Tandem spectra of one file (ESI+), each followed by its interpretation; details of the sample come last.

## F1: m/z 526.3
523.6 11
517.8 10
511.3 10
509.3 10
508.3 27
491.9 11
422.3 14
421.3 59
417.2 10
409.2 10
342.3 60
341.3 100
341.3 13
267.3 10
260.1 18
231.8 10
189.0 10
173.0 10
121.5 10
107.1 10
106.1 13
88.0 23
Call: Tentatively the lipid PC 17:0 (C25H50NO8P, [M+H]+). What was isolated is the M+2 isotope of that ion. Retention 5.1 min.

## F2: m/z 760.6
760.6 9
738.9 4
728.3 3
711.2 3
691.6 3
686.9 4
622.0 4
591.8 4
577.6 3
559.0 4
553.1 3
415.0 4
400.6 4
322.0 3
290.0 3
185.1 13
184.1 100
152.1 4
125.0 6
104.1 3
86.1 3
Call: Tentatively the lipid SM 38:1;O2 (C43H87N2O6P, [M+H]+). What was isolated is the M+1 isotope of that ion. Retention 6.2 min.

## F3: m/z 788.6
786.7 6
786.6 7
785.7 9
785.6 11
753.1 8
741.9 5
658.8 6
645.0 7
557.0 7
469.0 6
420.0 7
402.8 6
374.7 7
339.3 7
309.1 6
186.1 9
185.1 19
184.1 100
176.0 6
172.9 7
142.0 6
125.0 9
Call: Likely formula C44H86NO8P ([M+H]+, ion C44H87NO8P+). Likely class: Glycerophospholipids. A better scan would help confirm this. Retention 6.4 min.

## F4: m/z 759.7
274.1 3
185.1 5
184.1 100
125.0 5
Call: Best ion formula, uncertain: C44H88N4NaO4+. Another ion of the same compound would help confirm this. Retention 6.6 min.

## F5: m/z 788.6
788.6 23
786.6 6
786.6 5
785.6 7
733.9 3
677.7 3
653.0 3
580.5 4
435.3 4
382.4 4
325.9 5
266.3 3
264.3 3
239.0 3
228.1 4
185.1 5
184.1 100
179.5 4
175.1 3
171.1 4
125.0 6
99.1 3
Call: Best ion formula, uncertain: C44H85NO8P+. What was isolated is the M+2 isotope of that ion. Retention 6.7 min.

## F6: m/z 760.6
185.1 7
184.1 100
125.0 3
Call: Best ion formula, uncertain: C42H87N3O6P+. A better scan would help confirm this. Retention 6.8 min.

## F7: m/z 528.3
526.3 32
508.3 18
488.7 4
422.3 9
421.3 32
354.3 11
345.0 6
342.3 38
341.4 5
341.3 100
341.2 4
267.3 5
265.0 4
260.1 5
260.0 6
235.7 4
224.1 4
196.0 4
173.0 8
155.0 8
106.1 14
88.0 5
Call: Tentatively the lipid LPS 18:0 (C24H48NO9P, [M+H]+). What was isolated is the M+2 isotope of that ion. Retention 6.8 min.

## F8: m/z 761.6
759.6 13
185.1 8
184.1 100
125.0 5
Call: Tentatively the lipid SM 38:1;O2 (C43H87N2O6P, [M+H]+). What was isolated is the M+2 isotope of that ion. Retention 7.0 min.

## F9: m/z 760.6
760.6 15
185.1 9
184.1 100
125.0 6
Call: Probably SM 38:1;O2, C43H87N2O6P, as [M+H]+. What was isolated is the M+1 isotope of that ion. Retention 7.0 min.

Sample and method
Acquired on: impact
Method: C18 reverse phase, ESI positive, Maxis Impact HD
Run type: blank
Title: Malawi Legume Study
Repository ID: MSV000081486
